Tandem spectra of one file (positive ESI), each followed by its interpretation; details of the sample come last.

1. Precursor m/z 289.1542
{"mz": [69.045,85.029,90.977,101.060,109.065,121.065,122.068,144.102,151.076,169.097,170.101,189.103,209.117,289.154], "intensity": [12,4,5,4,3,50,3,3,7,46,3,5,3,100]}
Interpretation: Best ion formula, uncertain: C16H21N2O3+. Another ion of the same compound would help confirm this. Retention time: 85 s.
Assigned peaks: m/z 69.045 C3H5N2+ | m/z 85.029 C4H5O2+ | m/z 101.060 C5H9O2+ | m/z 109.065 C7H9O+ | m/z 121.065 C8H9O+ | m/z 144.102 C7H14NO2+ | m/z 151.076 C9H11O2+ | m/z 169.097 C8H13N2O2+ | m/z 189.103 C11H13N2O+ | m/z 209.117 C12H17O3+ (loss of C4H4N2) | m/z 289.154 C16H21N2O3+ precursor

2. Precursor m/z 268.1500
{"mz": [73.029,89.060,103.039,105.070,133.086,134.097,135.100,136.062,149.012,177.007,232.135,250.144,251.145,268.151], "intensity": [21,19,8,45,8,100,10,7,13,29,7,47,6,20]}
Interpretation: Fragments with one fitting formula: 133.086 C6H13O3+, 103.039 C4H7O3+, 89.060 C4H9O2+, 73.029 C3H5O2+. Commonly read as 89.060 (polyethylene glycol unit), though other structures fit. Retention time: 76 s.

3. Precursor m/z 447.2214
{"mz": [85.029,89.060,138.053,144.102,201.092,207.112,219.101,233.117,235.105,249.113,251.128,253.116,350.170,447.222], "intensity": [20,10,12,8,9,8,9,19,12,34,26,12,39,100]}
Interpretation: Fragments with one fitting formula: 89.060 C4H9O2+, 85.029 C4H5O2+. Commonly read as 89.060 (polyethylene glycol unit), though other structures fit. Retention time: 104 s.

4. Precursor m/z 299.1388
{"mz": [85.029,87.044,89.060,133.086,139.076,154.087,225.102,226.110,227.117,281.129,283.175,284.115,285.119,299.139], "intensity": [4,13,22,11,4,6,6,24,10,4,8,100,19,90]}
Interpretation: Ion C17H19N2O3+, likely [M+H]+ of C17H18N2O3; structure open. Retention time: 98 s.
Assigned peaks: m/z 85.029 C4H5O2+ | m/z 87.044 C4H7O2+ | m/z 154.087 C8H12NO2+ | m/z 225.102 C14H13N2O+ (loss of C3H6O2) | m/z 226.110 C14H14N2O+• | m/z 227.117 C14H15N2O+ (loss of C3H4O2) | m/z 281.129 C17H17N2O2+ (loss of H2O) | m/z 284.115 C16H16N2O3+• | m/z 299.139 C17H19N2O3+ precursor

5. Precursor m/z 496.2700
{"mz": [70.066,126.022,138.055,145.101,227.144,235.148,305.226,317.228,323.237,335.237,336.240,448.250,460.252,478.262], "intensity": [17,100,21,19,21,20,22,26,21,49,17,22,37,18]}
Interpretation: [M+H-H2O]+ of C26H43NO7S; probably CC(CCC(=O)NCCS(=O)(=O)O)C1CCC2C3C(O)CC4CC(=O)CCC4(C)C3CC(O)C12C or a near isomer. Class: Steroids and steroid derivatives. Retention time: 96 s.
Assigned peaks: m/z 70.066 C4H8N+ | m/z 126.022 C2H8NO3S+ | m/z 138.055 C7H8NO2+ | m/z 145.101 C11H13+ | m/z 227.144 C16H19O+ | m/z 235.148 C18H19+ | m/z 305.226 C23H29+ | m/z 323.237 C23H31O+ | m/z 335.237 C24H31O+ | m/z 448.250 C25H38NO4S+ (loss of CH4O2) | m/z 460.252 C26H38NO4S+ (loss of 2 H2O) | m/z 478.262 C26H40NO5S+ (loss of H2O)
Possible structures (probability): CC(CCC(=O)NCCS(=O)(=O)O)C1CCC2C3C(O)CC4CC(=O)CCC4(C)C3CC(O)C12C as [M+H-H2O]+: 19% | CC(CCC(=O)NCCS(=O)(=O)O)C1CCC2C3CCC4CC(=O)CCC4(C)C3=CC(O)C12C as [M+H]+ (in silico): 11% | not listed: 70%

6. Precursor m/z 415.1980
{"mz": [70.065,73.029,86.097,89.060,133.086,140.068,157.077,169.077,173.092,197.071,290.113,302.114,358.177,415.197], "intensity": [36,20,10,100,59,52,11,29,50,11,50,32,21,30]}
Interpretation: Best ion formula, uncertain: C21H27N4O5+. Retention time: 82 s.
Assigned peaks: m/z 70.065 C4H8N+ | m/z 73.029 C3H5O2+ | m/z 86.097 C5H12N+ | m/z 157.077 C10H9N2+ | m/z 169.077 C11H9N2+ | m/z 173.092 C7H13N2O3+ | m/z 197.071 C12H9N2O+ | m/z 290.113 C14H16N3O4+ | m/z 302.114 C15H16N3O4+ | m/z 358.177 C19H24N3O4+ (loss of C2H3NO) | m/z 415.197 C21H27N4O5+ precursor

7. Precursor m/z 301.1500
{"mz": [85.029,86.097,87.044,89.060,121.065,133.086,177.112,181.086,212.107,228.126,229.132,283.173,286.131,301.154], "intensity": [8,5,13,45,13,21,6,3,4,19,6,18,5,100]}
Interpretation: Fragments with one fitting formula: 89.060 C4H9O2+, 87.044 C4H7O2+, 86.097 C5H12N+, 85.029 C4H5O2+. Commonly read as 89.060 (polyethylene glycol unit), though other structures fit. Retention time: 79 s.

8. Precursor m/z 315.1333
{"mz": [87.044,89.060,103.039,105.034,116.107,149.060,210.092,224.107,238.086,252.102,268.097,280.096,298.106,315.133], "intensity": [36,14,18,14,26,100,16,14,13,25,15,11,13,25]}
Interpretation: Composition C17H19N2O4+; not identified further. This scan alone may not settle the call. Retention time: 92 s.
Assigned peaks: m/z 87.044 C4H7O2+ | m/z 103.039 C4H7O3+ | m/z 105.034 C7H5O+ | m/z 149.060 C9H9O2+ | m/z 210.092 C14H12NO+ | m/z 224.107 C15H14NO+ (loss of C2H5NO3) | m/z 238.086 C15H12NO2+ (loss of C2H7NO2) | m/z 252.102 C16H14NO2+ (loss of CH5NO2) | m/z 268.097 C16H14NO3+ (loss of CH5NO) | m/z 280.096 C17H14NO3+ (loss of H2O + NH3) | m/z 298.106 C17H16NO4+ (loss of NH3) | m/z 315.133 C17H19N2O4+ precursor

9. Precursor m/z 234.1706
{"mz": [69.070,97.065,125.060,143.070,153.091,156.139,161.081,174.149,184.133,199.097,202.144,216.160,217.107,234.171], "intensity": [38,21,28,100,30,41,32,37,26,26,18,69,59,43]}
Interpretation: Composition C11H24NO4+; not identified further. Retention time: 101 s.
Assigned peaks: m/z 69.070 C5H9+ | m/z 97.065 C6H9O+ | m/z 125.060 C7H9O2+ | m/z 153.091 C9H13O2+ (loss of C2H11NO2) | m/z 156.139 C9H18NO+ (loss of C2H6O3) | m/z 161.081 C7H13O4+ (loss of C4H11N) | m/z 174.149 C9H20NO2+ (loss of C2H4O2) | m/z 184.133 C10H18NO2+ (loss of CH6O2) | m/z 202.144 C10H20NO3+ (loss of CH4O) | m/z 216.160 C11H22NO3+ (loss of H2O) | m/z 234.171 C11H24NO4+ precursor

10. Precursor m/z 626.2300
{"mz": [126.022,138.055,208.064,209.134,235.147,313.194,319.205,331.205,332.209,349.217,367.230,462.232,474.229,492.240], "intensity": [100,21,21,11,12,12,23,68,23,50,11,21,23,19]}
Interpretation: No annotation. Retention time: 94 s.

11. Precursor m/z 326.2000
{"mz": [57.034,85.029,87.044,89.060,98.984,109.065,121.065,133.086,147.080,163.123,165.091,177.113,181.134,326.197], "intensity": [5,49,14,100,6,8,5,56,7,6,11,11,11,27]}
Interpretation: Fragments with one fitting formula: 163.123 C10H15N2+, 89.060 C4H9O2+, 87.044 C4H7O2+, 85.029 C4H5O2+, 57.034 C3H5O+. Commonly read as 89.060 (polyethylene glycol unit), though other structures fit. Formula candidates: C14H32NO5S+ (score 0.17, explains 85%). Retention time: 84 s.

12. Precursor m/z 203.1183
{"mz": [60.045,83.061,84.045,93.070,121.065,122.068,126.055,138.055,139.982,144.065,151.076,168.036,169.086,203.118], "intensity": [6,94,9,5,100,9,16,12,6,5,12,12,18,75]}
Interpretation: Best ion formula, uncertain: C12H15N2O+. Retention time: 79 s.
Assigned peaks: m/z 60.045 C2H6NO+ | m/z 83.061 C4H7N2+ | m/z 84.045 C4H6NO+ | m/z 93.070 C7H9+ | m/z 121.065 C8H9O+ (loss of C4H6N2) | m/z 203.118 C12H15N2O+ precursor

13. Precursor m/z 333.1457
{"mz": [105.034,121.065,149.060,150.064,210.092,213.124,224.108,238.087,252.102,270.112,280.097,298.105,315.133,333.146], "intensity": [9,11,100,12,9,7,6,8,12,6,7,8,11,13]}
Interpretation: Best ion formula, uncertain: C17H21N2O5+. Retention time: 92 s.
Assigned peaks: m/z 105.034 C7H5O+ | m/z 121.065 C8H9O+ | m/z 149.060 C9H9O2+ | m/z 210.092 C14H12NO+ | m/z 213.124 C10H17N2O3+ | m/z 224.108 C15H14NO+ | m/z 238.087 C15H12NO2+ (loss of C2H9NO3) | m/z 252.102 C16H14NO2+ (loss of CH7NO3) | m/z 270.112 C16H16NO3+ (loss of CH5NO2) | m/z 280.097 C17H14NO3+ (loss of 2 H2O + NH3) | m/z 315.133 C17H19N2O4+ (loss of H2O) | m/z 333.146 C17H21N2O5+ precursor

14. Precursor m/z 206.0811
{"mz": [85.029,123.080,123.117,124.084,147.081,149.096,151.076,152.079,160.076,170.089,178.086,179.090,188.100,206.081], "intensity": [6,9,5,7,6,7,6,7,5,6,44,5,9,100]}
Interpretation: Ion C11H12NO3+, likely [M+H]+ of C11H11NO3; structure open. Retention time: 104 s.
Assigned peaks: m/z 85.029 C4H5O2+ | m/z 123.080 C8H11O+ (loss of C3HNO2) | m/z 147.081 C10H11O+ (loss of CHNO2) | m/z 151.076 C9H11O2+ (loss of C2HNO) | m/z 160.076 C10H10NO+ (loss of CH2O2) | m/z 178.086 C10H12NO2+ (loss of CO) | m/z 206.081 C11H12NO3+ precursor

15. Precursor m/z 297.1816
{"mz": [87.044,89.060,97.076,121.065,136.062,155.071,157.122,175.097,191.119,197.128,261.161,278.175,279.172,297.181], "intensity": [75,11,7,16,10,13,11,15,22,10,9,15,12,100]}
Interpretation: Best ion formula, uncertain: C15H25N2O4+. Retention time: 88 s.
Assigned peaks: m/z 87.044 C4H7O2+ | m/z 97.076 C5H9N2+ | m/z 121.065 C8H9O+ | m/z 155.071 C8H11O3+ | m/z 157.122 C9H17O2+ | m/z 175.097 C8H15O4+ | m/z 191.119 C11H15N2O+ | m/z 197.128 C10H17N2O2+ | m/z 261.161 C15H21N2O2+ (loss of 2 H2O) | m/z 279.172 C15H23N2O3+ (loss of H2O) | m/z 297.181 C15H25N2O4+ precursor

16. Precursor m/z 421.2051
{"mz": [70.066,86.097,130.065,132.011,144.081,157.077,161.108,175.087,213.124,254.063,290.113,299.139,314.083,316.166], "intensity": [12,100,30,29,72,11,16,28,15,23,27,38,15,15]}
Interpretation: Fragments with one fitting formula: 161.108 C10H13N2+, 144.081 C10H10N+, 130.065 C9H8N+, 86.097 C5H12N+, 70.066 C4H8N+. Commonly read as 130.065 (indole methylene), 86.097 (leucine or isoleucine immonium), though other structures fit. Retention time: 86 s.

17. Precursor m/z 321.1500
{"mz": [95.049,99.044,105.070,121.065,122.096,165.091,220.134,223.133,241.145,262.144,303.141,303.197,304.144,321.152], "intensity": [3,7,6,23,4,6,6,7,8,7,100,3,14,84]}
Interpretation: Neutral losses: H2O to 303.141. Fragments with one fitting formula: 105.070 C8H9+, 99.044 C5H7O2+. Retention time: 88 s.

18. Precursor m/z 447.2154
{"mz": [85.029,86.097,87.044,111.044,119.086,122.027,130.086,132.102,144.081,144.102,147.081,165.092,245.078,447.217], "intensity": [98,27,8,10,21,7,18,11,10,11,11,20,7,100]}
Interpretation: Fragments with one fitting formula: 144.081 C10H10N+, 132.102 C6H14NO2+, 119.086 C9H11+, 87.044 C4H7O2+, 86.097 C5H12N+, 85.029 C4H5O2+. Commonly read as 86.097 (leucine or isoleucine immonium), though other structures fit. Formula candidates: C20H35N2O7S+ (score 0.19, explains 100%). Retention time: 87 s.

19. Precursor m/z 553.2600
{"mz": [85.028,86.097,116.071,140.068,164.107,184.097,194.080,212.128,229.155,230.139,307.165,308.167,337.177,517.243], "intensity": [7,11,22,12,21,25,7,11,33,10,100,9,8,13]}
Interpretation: Neutral losses: C12H20O10 to 229.155. Fragments with one fitting formula: 116.071 C5H10NO2+, 86.097 C5H12N+, 85.028 C4H5O2+. Retention time: 82 s.

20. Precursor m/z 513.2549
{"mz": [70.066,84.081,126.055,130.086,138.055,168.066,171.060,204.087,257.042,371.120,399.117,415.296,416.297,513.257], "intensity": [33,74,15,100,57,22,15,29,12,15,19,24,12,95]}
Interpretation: Fragments with one fitting formula: 84.081 C5H10N+, 70.066 C4H8N+. Commonly read as 84.081 (lysine or pipecolate immonium), 70.066 (proline immonium), though other structures fit. Retention time: 99 s.

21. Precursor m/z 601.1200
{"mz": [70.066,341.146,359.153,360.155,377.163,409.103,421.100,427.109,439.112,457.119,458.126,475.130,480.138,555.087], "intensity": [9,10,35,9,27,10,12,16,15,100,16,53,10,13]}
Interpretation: Fragments with one fitting formula: 70.066 C4H8N+. Retention time: 91 s.

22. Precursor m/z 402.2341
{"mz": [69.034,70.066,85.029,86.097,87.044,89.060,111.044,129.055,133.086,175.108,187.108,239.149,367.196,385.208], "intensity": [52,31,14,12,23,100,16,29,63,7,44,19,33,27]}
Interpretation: Ion C17H32N5O6+, likely [M+H]+ of C17H31N5O6; structure open. This scan alone may not settle the call. Retention time: 87 s.
Assigned peaks: m/z 69.034 C4H5O+ | m/z 70.066 C4H8N+ | m/z 85.029 C4H5O2+ | m/z 86.097 C5H12N+ | m/z 87.044 C4H7O2+ | m/z 89.060 C4H9O2+ | m/z 111.044 C6H7O2+ | m/z 129.055 C6H9O3+ | m/z 133.086 C6H13O3+ | m/z 175.108 C7H15N2O3+ | m/z 187.108 C8H15N2O3+ | m/z 239.149 C10H23O6+ | m/z 367.196 C17H27N4O5+ (loss of H2O + NH3) | m/z 385.208 C17H29N4O6+ (loss of NH3)

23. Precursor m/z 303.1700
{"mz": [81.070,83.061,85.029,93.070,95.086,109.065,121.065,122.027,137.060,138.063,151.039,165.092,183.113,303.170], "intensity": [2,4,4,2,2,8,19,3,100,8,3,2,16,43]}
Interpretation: Formula candidates: C17H23N2O3+ (score 0.53, explains 90%). Top candidate: [M+H]+ of C17H22N2O3. Assuming C17H23N2O3+: fragment formulas: 183.113 C9H15N2O2+, 137.060 C8H9O2+, 121.065 C8H9O+, 109.065 C7H9O+, 83.061 C4H7N2+. Retention time: 97 s.

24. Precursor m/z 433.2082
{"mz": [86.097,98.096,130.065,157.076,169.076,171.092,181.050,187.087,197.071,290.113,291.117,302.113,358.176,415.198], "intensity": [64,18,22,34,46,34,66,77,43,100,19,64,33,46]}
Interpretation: Best ion formula, uncertain: C21H29N4O6+. Retention time: 81 s.
Assigned peaks: m/z 86.097 C5H12N+ | m/z 98.096 C6H12N+ | m/z 130.065 C9H8N+ | m/z 157.076 C10H9N2+ | m/z 169.076 C11H9N2+ | m/z 171.092 C11H11N2+ | m/z 181.050 C9H9O4+ | m/z 187.087 C11H11N2O+ | m/z 197.071 C12H9N2O+ | m/z 290.113 C14H16N3O4+ | m/z 302.113 C15H16N3O4+ | m/z 358.176 C19H24N3O4+ (loss of C2H5NO2) | m/z 415.198 C21H27N4O5+ (loss of H2O)
Possible structures for C21H28N4O6 [M+H]+ (probability): CC(C)CC(N)C(=O)NC(Cc1c[nH]c2ccccc12)C(=O)NC(CC(=O)O)C(=O)O: 11% | CCC(C)C(N)C(=O)NC(Cc1c[nH]c2ccccc12)C(=O)NC(CC(=O)O)C(=O)O: 7% | not listed: 82%

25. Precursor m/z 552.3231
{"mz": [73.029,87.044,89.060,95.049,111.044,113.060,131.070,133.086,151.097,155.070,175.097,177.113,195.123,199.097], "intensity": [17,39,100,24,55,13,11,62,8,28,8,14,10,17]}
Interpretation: Fragments with one fitting formula: 89.060 C4H9O2+, 87.044 C4H7O2+, 73.029 C3H5O2+. Commonly read as 89.060 (polyethylene glycol unit), though other structures fit. Retention time: 103 s.

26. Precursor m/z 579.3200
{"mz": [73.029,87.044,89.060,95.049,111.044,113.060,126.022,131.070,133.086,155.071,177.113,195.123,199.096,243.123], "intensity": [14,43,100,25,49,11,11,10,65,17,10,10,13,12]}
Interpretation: Fragments with one fitting formula: 155.071 C8H11O3+, 89.060 C4H9O2+, 87.044 C4H7O2+, 73.029 C3H5O2+. Commonly read as 89.060 (polyethylene glycol unit), though other structures fit. Formula candidates: C31H47O10+ (score 0.09, explains 96%). Retention time: 108 s.

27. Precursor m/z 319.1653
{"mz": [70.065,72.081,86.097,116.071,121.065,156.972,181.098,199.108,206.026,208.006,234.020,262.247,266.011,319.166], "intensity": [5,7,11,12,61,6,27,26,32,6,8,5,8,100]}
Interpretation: Best ion formula, uncertain: C17H23N2O4+. Retention time: 75 s.
Assigned peaks: m/z 70.065 C4H8N+ | m/z 72.081 C4H10N+ | m/z 86.097 C5H12N+ | m/z 116.071 C5H10NO2+ | m/z 121.065 C8H9O+ | m/z 181.098 C9H13N2O2+ | m/z 199.108 C9H15N2O3+ | m/z 319.166 C17H23N2O4+ precursor

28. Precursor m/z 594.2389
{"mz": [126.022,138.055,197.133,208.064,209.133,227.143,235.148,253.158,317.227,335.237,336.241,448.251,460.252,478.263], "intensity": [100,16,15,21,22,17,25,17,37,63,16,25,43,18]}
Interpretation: Ion C26H44NO10S2+, likely [M+H]+ of C26H43NO10S2; structure open. Class: Steroids and steroid derivatives. Retention time: 96 s.
Assigned peaks: m/z 126.022 C2H8NO3S+ | m/z 138.055 C7H8NO2+ | m/z 197.133 C15H17+ | m/z 208.064 C7H14NO4S+ | m/z 209.133 C16H17+ | m/z 227.143 C16H19O+ | m/z 235.148 C18H19+ | m/z 253.158 C18H21O+ | m/z 317.227 C24H29+ | m/z 335.237 C24H31O+ | m/z 448.251 C25H38NO4S+ | m/z 460.252 C23H40O7S+• | m/z 478.263 C22H40NO10+

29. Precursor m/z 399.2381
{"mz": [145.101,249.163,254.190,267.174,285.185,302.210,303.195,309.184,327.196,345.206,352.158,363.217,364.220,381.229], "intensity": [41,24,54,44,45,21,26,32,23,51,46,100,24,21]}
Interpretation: Neutral losses: H2O to 381.229, 2 H2O to 363.217, 3 H2O to 345.206. Fragments with one fitting formula: 145.101 C11H13+. Retention time: 92 s.

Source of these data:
Source: Homo sapiens
Instrument: Q Exactive
Run details: method: C18 reverse phase, positive ESI, Q Exactive; time: day 7; extract: ethanol-water (9:1); material: feces
Keywords: SEED, untargeted metabolomics, fecal
